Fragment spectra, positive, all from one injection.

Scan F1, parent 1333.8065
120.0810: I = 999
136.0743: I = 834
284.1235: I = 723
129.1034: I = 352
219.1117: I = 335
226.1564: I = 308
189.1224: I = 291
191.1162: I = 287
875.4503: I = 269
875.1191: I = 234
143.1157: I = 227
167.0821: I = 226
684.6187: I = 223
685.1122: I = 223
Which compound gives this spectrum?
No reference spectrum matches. Formula: undetermined. Elutes at 398 s.

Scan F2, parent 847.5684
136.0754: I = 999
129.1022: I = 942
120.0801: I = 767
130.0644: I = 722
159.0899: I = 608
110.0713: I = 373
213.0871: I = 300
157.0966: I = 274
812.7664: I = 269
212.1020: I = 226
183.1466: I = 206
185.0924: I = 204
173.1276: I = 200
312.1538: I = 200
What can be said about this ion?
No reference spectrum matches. Formula: undetermined. Fragments with one fitting formula: 130.0644 C9H8N+. Elutes at 400 s.

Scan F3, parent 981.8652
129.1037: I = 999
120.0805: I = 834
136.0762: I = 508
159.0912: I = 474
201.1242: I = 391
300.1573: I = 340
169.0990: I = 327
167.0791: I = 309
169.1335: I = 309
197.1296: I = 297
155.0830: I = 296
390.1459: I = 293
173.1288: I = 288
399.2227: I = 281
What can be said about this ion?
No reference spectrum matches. Formula: undetermined. Fragments with one fitting formula: 136.0762 C8H10NO+. Elutes at 401 s.

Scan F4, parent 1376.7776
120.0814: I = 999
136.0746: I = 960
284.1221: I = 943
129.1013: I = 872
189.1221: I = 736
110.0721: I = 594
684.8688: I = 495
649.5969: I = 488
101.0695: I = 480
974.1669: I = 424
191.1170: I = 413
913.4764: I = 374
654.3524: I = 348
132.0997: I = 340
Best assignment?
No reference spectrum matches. Formula: undetermined. Fragments with one fitting formula: 101.0695 C4H9N2O+. Elutes at 399 s.

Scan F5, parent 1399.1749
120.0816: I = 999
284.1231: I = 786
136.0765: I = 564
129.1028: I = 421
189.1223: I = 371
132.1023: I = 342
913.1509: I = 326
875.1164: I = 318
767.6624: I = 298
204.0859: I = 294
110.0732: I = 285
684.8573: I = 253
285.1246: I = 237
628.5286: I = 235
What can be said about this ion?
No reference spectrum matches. Formula: undetermined. Fragments with one fitting formula: 136.0765 C8H10NO+, 132.1023 C6H14NO2+. Elutes at 401 s.

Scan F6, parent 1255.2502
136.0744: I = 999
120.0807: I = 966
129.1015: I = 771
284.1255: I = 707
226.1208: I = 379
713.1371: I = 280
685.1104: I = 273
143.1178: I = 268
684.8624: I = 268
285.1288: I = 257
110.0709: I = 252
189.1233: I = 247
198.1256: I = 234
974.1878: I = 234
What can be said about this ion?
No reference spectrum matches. Formula: undetermined. Elutes at 399 s.

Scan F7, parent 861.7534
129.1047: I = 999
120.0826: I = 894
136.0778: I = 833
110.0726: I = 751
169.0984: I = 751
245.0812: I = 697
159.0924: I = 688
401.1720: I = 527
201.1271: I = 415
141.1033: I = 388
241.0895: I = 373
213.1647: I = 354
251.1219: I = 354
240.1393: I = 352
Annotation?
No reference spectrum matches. Formula: undetermined. Elutes at 403 s.

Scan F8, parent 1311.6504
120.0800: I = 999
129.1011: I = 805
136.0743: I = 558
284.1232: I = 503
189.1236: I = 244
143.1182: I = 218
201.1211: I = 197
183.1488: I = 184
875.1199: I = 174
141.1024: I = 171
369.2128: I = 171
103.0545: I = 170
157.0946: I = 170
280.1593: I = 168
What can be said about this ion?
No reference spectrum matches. Formula: undetermined. Fragments with one fitting formula: 103.0545 C8H7+. Elutes at 399 s.

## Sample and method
Organism or sample type: Homo sapiens
MS platform: maXis
Preparation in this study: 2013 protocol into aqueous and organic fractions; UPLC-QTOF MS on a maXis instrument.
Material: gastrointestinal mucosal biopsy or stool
Method: aqueous extract, maXis
Data set: Human dataset
